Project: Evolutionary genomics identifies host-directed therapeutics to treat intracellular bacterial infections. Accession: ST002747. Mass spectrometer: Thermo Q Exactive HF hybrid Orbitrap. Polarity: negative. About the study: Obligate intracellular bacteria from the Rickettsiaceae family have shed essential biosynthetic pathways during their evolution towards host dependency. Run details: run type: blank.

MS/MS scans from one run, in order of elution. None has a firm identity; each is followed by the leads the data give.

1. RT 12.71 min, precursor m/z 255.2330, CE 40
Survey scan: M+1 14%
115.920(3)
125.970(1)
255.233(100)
Best ion formula, uncertain: C16H31O2-. A better scan would help confirm this.

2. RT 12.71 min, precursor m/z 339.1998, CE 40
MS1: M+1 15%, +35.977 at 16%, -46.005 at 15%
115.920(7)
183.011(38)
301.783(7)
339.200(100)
Best ion formula, uncertain: C19H31O3S-.
Peak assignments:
  183.011: C8H7O3S-
  339.200: C19H31O3S- precursor

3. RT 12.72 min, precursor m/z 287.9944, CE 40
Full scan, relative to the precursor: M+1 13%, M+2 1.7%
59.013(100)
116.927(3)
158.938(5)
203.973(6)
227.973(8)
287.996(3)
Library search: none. Formula candidates: C8H8N3O5P2-, score 0.44.

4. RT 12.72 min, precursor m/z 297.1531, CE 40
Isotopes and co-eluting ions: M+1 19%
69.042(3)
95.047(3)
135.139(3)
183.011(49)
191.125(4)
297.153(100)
Ion C16H25O3S-, likely [M-H]- of C16H26O3S; structure open. Likely class: Benzene and substituted derivatives. A better scan would help confirm this.
Peak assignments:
  183.011: C8H7O3S-
  297.153: C16H25O3S- precursor
Candidates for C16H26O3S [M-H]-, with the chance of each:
  4-decan-3-ylbenzenesulfonic acid, CCCCCCCC(CC)c1ccc(S(=O)(=O)O)cc1 (0.17)
  4-decan-2-ylbenzenesulfonic acid, CCCCCCCCC(C)c1ccc(S(=O)(=O)O)cc1 (0.06)
  4-decylbenzenesulfonic acid, CCCCCCCCCCc1ccc(S(=O)(=O)O)cc1 (0.04)
  4-decan-5-ylbenzenesulfonic acid, CCCCCC(CCCC)c1ccc(S(=O)(=O)O)cc1 (0.04)
  C10-LAS, CCCCCCC(CCC)c1ccc(S(=O)(=O)O)cc1 (0.03)
  not listed (0.66)

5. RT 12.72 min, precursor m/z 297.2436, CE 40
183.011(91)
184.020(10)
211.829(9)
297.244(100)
Ion C18H33O3-, likely [M-H]- of C18H34O3; structure open. The spectrum may be mixed.

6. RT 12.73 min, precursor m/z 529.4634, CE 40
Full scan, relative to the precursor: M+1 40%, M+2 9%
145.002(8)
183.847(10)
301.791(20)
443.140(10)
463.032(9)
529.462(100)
Best ion formula, uncertain: C35H61O3-. A better scan would help confirm this.

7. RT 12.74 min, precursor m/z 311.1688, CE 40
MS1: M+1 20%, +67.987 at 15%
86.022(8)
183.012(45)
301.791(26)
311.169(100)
Likely C11-LAS, CCCCCCC(CCCC)c1ccc(S(=O)(=O)O)cc1 or a close isomer (C17H28O3S, [M-H]-).
Peak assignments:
  183.012: C8H7O3S-
  311.169: C17H27O3S- precursor
Candidates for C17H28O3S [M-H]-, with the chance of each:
  C11-LAS, CCCCCCC(CCCC)c1ccc(S(=O)(=O)O)cc1 (0.28)
  4-undecan-3-ylbenzenesulfonic acid, CCCCCCCCC(CC)c1ccc(S(=O)(=O)O)cc1 (0.14)
  4-undecylbenzenesulfonic acid, CCCCCCCCCCCc1ccc(S(=O)(=O)O)cc1 (0.07)
  not listed (0.51)

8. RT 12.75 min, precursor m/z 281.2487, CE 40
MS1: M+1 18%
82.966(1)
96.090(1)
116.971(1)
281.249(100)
Best ion formula, uncertain: C18H33O2-.

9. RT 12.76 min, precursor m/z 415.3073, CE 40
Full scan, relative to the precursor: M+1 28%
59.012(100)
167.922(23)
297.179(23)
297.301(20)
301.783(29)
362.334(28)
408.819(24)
Best ion formula, uncertain: C23H43O6-. A better scan would help confirm this. Some main peaks are unassigned, so the spectrum may be mixed.

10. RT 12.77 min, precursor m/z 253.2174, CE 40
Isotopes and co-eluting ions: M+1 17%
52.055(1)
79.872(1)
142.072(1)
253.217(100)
Best ion formula, uncertain: C16H29O2-.

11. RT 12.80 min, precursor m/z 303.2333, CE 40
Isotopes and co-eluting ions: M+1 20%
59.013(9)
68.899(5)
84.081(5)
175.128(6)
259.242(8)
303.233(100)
Ion C20H31O2-, likely [M-H]- of C20H32O2; structure open.

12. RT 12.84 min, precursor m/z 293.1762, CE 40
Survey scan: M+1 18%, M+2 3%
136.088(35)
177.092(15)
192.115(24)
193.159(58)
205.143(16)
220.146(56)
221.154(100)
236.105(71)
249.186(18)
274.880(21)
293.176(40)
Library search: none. No formula scored well. Mass differences fit CO2 to 249.186.

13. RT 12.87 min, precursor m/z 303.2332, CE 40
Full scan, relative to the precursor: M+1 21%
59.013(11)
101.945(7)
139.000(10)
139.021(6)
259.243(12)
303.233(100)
Ion C20H31O2-, likely [M-H]- of C20H32O2; structure open.

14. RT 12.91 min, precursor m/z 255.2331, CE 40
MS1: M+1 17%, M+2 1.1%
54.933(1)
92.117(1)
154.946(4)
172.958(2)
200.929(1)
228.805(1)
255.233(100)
Best ion formula, uncertain: C16H31O2-.

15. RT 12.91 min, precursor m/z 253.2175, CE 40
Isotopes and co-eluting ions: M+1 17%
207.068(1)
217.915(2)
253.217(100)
Best ion formula, uncertain: C16H29O2-. A better scan would help confirm this.

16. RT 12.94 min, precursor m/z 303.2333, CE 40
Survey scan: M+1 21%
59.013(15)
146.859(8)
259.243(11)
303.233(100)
Ion C20H31O2-, likely [M-H]- of C20H32O2; structure open.

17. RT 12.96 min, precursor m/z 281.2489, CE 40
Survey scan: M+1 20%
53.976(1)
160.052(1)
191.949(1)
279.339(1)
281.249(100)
Best ion formula, uncertain: C18H33O2-. A better scan would help confirm this.

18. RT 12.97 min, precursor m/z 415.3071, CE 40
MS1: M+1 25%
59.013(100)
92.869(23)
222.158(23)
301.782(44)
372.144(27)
Best ion formula, uncertain: C23H43O6-. A better scan would help confirm this. Some main peaks are unassigned, so the spectrum may be mixed.

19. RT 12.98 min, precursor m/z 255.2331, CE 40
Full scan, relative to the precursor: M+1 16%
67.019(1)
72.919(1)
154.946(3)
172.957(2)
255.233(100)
Best ion formula, uncertain: C16H31O2-. A better scan would help confirm this.

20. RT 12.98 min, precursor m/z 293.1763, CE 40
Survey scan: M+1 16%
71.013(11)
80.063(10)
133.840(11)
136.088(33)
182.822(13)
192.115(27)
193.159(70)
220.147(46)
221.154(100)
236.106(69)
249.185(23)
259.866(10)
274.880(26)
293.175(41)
Best ion formula, uncertain: C17H25O4-. This spectrum alone may not be enough to confirm it.
Peak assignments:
  192.115: C12H16O2-•
  193.159: C13H21O-
  220.147: C14H20O2-•
  236.106: C13H16O4-•
  249.185: C16H25O2- loss of CO2
  293.175: C17H25O4- precursor

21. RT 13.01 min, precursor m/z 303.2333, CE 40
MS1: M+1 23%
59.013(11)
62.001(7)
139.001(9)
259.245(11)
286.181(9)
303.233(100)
Ion C20H31O2-, likely [M-H]- of C20H32O2; structure open.

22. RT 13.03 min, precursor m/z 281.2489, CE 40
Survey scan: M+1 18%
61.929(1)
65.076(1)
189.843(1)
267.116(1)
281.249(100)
Best ion formula, uncertain: C18H33O2-.

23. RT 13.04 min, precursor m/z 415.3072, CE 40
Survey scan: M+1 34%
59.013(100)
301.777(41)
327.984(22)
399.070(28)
Best ion formula, uncertain: C23H43O6-. A better scan would help confirm this.

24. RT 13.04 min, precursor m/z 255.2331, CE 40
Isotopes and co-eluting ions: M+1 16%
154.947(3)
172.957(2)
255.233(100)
Ion C16H31O2-, likely [M-H]- of C16H32O2; structure open.

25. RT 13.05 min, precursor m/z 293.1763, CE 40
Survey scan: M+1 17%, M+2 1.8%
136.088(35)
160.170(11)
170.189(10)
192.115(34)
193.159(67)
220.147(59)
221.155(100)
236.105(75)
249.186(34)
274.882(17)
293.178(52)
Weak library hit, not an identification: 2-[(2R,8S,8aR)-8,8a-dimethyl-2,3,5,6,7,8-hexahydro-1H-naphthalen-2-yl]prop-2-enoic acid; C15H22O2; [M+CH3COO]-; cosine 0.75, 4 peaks. Formula candidates: C17H25O4-, score 0.87. If C17H25O4-: peaks explained: 249.186 C16H25O2-, 221.155 C14H21O2-, 193.159 C13H21O-. Mass differences fit CO2 to 249.186.

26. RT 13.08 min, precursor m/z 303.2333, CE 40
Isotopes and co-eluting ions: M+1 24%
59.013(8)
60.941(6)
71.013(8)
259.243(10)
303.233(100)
Ion C20H31O2-, likely [M-H]- of C20H32O2; structure open.

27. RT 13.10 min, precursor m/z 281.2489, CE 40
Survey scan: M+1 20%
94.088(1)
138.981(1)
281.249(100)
Best ion formula, uncertain: C18H33O2-. A better scan would help confirm this.

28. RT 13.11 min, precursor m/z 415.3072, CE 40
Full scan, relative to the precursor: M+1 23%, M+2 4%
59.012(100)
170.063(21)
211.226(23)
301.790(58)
Best ion formula, uncertain: C23H43O6-. A better scan would help confirm this. Some main peaks are unassigned, so the spectrum may be mixed.

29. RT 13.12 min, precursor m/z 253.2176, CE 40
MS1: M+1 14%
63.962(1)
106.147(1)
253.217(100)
Best ion formula, uncertain: C16H29O2-. A better scan would help confirm this.
